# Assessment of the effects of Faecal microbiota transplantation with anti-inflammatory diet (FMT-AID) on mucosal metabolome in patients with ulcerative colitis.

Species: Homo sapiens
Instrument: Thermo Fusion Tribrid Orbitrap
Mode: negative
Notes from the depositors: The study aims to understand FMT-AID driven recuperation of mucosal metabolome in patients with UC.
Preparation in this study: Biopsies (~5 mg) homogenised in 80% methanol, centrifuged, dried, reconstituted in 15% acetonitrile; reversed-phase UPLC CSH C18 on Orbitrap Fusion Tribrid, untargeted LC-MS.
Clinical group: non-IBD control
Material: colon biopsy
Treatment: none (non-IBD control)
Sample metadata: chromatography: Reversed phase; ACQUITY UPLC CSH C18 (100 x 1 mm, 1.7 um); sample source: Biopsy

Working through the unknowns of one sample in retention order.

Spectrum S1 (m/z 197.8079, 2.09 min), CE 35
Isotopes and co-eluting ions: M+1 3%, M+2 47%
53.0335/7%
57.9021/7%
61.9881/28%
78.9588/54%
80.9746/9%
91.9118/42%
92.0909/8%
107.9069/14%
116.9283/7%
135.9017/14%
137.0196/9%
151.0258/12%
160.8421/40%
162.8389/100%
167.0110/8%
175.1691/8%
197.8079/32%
Likely inorganic or metal-containing ion.

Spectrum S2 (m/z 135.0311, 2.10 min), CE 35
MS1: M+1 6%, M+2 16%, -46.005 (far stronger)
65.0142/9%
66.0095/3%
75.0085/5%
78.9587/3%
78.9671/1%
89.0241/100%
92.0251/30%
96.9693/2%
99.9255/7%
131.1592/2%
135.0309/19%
The ion is C5H3N4O-.

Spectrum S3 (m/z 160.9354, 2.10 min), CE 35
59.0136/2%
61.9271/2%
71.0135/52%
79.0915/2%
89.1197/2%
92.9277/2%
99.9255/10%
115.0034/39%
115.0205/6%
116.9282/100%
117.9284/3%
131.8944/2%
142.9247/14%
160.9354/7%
Reads as iron adduct ion (FeCH3N3OS-).

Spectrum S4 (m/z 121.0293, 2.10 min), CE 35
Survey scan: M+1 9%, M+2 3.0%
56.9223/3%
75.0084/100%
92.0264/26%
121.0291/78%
The ion is C7H5O2-. This scan alone may not settle the call.

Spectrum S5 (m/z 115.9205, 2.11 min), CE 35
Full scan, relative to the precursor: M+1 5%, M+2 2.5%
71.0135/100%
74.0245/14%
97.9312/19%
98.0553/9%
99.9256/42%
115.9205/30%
Likely inorganic or metal-containing ion.

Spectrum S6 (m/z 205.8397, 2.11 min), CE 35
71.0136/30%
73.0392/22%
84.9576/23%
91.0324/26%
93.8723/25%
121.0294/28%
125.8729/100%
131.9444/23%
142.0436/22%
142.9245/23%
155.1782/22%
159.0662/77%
Likely inorganic or metal-containing ion. This scan alone may not settle the call.

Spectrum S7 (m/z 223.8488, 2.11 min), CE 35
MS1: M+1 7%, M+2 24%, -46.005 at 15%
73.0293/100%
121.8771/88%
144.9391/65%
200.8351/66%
Likely inorganic or metal-containing ion.

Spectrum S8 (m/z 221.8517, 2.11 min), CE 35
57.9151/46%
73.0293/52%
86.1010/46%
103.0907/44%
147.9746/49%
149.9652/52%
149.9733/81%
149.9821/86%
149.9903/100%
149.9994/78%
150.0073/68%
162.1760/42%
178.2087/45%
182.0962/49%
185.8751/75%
Likely inorganic or metal-containing ion. This scan alone may not settle the call. The spectrum may be mixed.

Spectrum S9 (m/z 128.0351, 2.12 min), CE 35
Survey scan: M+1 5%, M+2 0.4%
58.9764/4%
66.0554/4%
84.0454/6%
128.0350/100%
The ion is C5H6NO3-. This scan alone may not settle the call.

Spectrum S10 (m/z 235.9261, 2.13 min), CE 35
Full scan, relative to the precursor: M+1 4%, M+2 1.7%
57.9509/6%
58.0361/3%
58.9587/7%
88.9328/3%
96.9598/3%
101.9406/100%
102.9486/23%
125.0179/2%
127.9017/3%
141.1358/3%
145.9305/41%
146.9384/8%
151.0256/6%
Likely inorganic or metal-containing ion.

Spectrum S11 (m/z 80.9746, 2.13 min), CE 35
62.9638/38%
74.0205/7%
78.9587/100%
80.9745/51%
The ion is H2O3P-. Possibly formed in the source.

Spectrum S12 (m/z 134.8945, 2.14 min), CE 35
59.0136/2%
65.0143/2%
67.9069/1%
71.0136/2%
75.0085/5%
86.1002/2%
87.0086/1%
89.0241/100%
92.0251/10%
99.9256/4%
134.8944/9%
No annotation. The spectrum may be mixed.

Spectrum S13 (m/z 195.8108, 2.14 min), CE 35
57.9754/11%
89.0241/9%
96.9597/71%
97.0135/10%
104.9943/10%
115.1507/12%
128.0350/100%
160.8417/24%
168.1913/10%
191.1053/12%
Likely inorganic or metal-containing ion. This scan alone may not settle the call. The spectrum may be mixed.

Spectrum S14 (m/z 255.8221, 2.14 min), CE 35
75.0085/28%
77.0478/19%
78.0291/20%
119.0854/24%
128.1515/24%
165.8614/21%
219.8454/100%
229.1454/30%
Likely inorganic or metal-containing ion. This scan alone may not settle the call.

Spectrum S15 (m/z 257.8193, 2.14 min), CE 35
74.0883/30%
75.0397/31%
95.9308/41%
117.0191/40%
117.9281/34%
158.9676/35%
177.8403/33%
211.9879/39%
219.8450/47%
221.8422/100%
Likely inorganic or metal-containing ion.

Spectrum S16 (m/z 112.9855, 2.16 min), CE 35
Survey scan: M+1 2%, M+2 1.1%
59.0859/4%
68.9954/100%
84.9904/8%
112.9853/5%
[M-H]- of C2HF3O2; best candidate, uncertain: Trifluoroacetic acid, O=C(O)C(F)(F)F. Likely class: Carboxylic acids and derivatives.
Annotated peaks: 68.9954 CF3-; 84.9904 CF3O-; 112.9853 C2F3O2- precursor
Ranked candidates for C2HF3O2 [M-H]-: Trifluoroacetic acid, O=C(O)C(F)(F)F, p=60%; other, p=40%

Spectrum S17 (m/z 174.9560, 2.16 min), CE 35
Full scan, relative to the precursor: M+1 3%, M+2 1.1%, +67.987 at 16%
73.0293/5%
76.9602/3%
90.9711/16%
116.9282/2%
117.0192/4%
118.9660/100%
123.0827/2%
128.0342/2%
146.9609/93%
Reads as calcium adduct ion (CaC3H3O6-).

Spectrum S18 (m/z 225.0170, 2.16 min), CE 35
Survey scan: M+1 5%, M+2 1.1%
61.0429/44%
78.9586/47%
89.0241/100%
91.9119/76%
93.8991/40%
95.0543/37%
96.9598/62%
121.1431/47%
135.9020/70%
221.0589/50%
Best ion formula, uncertain: C6H10O7P-. This scan alone may not settle the call. Some main peaks are unassigned, so the spectrum may be mixed.

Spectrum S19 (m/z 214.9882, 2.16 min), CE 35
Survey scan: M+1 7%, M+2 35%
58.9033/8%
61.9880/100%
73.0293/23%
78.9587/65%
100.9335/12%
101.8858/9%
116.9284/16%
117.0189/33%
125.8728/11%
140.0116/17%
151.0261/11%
Likely inorganic or metal-containing ion. This scan alone may not settle the call.
